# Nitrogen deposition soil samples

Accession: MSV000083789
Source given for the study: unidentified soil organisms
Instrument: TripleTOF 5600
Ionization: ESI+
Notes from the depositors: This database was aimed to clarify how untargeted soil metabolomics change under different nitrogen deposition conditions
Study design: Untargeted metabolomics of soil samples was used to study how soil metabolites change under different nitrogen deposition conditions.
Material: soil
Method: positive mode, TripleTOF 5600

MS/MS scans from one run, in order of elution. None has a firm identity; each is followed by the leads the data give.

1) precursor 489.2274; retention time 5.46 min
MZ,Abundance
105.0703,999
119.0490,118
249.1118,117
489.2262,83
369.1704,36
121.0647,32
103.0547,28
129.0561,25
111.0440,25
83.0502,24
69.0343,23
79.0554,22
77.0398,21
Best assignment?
Fragments with one fitting formula: 105.0703 C8H9+. Tentative formulas, best first: C30H33O6+ (score 0.42, explains 91%). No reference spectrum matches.

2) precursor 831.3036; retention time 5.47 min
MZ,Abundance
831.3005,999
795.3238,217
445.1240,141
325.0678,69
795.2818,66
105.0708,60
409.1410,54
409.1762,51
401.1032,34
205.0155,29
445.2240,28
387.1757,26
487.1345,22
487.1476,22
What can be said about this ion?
Best ion formula, uncertain: C36H56KO19+. This ion alone may not settle the call.
Peak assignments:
  105.0708 C8H9+
  795.2818 C36H52KO17+ loss of 2 H2O
  831.3005 precursor

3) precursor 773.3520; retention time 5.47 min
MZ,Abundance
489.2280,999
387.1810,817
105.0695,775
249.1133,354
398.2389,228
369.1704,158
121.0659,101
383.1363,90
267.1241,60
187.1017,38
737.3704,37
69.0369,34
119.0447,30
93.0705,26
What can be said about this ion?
C44H53O12+; most likely C22H26O6 as [2M+H]+. No structure assigned. This ion alone may not settle the call.
Peak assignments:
  105.0695 C8H9+
  121.0659 C8H9O+
  249.1133 C14H17O4+
  267.1241 C14H19O5+
  369.1704 C22H25O5+
  383.1363 C18H23O9+
  387.1810 C22H27O6+
  489.2280 C30H33O6+
